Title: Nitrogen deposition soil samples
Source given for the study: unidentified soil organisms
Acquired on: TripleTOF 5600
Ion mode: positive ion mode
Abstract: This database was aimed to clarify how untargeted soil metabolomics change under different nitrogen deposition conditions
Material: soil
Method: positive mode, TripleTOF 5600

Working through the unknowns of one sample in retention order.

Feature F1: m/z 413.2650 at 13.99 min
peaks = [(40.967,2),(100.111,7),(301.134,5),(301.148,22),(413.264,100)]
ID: Best ion formula, uncertain: C24H38NaO4+. This scan alone may not settle the call.

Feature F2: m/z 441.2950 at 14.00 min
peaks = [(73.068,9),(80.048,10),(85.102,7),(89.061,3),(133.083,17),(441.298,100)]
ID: By mass alone: 89.061 C4H9O2+, 85.102 C6H13+.

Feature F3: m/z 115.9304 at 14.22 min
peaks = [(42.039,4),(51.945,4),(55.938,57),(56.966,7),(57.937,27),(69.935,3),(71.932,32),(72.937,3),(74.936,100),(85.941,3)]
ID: Likely inorganic or metal-containing ion. Estimated probability 0.80.

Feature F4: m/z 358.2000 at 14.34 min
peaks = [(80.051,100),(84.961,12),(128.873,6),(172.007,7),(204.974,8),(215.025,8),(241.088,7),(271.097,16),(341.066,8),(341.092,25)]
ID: Best ion formula, uncertain: C21H28NO4+. This scan alone may not settle the call. Some main peaks are unassigned, so the spectrum may be mixed.
